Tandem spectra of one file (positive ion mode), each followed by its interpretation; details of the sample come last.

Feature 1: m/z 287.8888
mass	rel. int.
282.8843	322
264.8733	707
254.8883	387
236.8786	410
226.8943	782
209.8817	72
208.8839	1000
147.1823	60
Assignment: Likely inorganic or metal-containing ion. Confidence 0.80. Retention time: 0.1 min.

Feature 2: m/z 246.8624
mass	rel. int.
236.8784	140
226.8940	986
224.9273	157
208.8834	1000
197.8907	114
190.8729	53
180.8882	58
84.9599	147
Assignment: Likely inorganic or metal-containing ion. Confidence 0.80. Retention time: 0.1 min.

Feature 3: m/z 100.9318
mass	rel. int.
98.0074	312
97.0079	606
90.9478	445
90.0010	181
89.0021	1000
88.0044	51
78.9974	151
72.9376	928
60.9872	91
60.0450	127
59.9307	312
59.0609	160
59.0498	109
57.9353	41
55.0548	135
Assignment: Likely iron adduct ion: FeCHO2+. Confidence 0.97. Retention time: 0.2 min.

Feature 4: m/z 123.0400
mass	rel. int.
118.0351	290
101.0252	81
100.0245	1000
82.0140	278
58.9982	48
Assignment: Likely magnesium adduct ion: MgC4H7N2O+. Confidence 0.89. Retention time: 0.2 min.

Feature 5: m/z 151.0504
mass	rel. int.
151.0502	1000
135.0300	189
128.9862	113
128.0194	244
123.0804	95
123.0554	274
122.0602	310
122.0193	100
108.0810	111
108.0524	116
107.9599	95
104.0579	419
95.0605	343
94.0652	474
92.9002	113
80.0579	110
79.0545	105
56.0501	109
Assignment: Tentative composition C7H7N2O2+. Retention time: 0.5 min.

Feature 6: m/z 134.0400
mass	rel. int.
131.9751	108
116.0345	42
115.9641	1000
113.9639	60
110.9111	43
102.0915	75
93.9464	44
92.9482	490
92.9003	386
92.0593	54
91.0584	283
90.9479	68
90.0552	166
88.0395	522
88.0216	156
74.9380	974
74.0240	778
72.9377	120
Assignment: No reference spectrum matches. No confident formula. Retention time: 0.6 min.

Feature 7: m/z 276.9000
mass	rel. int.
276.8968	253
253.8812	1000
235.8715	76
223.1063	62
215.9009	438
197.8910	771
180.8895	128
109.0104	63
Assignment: Likely inorganic or metal-containing ion. Confidence 0.80. Retention time: 1.1 min.

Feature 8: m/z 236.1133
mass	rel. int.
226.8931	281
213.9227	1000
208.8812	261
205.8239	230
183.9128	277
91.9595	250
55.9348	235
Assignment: Tentative composition C9H18NO6+. This ion alone may not settle the call. Retention time: 1.6 min.

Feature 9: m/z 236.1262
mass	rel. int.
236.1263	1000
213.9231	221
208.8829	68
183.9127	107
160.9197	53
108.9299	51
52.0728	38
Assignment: Tentative composition C11H19NNaO3+. This ion alone may not settle the call. Retention time: 1.6 min.

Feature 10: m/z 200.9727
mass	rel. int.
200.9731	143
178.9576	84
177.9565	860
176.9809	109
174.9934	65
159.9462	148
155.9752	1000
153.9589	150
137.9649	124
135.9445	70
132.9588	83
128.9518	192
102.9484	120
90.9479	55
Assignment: Likely inorganic or metal-containing ion. Confidence 0.80. Retention time: 1.7 min.

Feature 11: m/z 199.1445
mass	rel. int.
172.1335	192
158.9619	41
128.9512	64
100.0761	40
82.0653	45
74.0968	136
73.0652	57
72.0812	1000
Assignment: Likely formula C10H18N2O2 ([M+H]+, ion C10H19N2O2+). Confidence 0.76. Retention time: 2.7 min.
Peak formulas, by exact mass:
72.0812 C4H10N+ (loss of C6H9NO2)
73.0652 C4H9O+ (loss of C6H10N2O)
74.0968 C4H12N+ (loss of C6H7NO2)
82.0653 C5H8N+ (loss of C5H11NO2)
100.0761 C5H10NO+ (loss of C5H9NO)
172.1335 C9H18NO2+ (loss of HCN)

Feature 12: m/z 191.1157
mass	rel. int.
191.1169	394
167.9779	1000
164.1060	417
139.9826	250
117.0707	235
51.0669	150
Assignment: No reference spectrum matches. No confident formula. Precursor loses HCN to 164.1060. Retention time: 2.7 min.

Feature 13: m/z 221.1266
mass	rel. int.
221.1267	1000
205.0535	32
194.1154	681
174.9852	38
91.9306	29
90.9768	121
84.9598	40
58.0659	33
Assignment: Likely formula C10H18N2O2 ([M+Na]+, ion C10H18N2NaO2+). A better scan would help confirm this. Confidence 0.76. Retention time: 2.8 min.
Peak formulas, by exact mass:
58.0659 C3H8N+ (loss of C7H10NNaO2)
194.1154 C9H17NNaO2+ (loss of HCN)
221.1267 C10H18N2NaO2+ (precursor)

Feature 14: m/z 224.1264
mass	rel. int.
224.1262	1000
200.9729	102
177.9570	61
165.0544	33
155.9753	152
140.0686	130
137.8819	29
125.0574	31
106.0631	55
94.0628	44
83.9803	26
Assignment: Tentative composition C10H19NNaO3+. A better scan would help confirm this. Retention time: 3.0 min.

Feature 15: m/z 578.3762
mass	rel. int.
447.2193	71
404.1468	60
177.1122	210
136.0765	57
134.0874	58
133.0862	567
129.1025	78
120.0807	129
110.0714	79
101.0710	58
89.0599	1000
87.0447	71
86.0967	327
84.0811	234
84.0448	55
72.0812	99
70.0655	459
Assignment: Ion formula C25H56NO13+; adduct and structure open. Likely class: Organooxygen compounds. A better scan would help confirm this. Confidence 0.93. Retention time: 3.1 min.
Peak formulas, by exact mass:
87.0447 C4H7O2+
89.0599 C4H9O2+
133.0862 C6H13O3+
177.1122 C8H17O4+

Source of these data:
Source: Mus musculus
MS platform: Q Exactive
Preparation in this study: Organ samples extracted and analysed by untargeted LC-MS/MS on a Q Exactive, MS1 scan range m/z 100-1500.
Sex: female
Material: brain
Dataset: ABX 3D Mouse Plates 22-28
MassIVE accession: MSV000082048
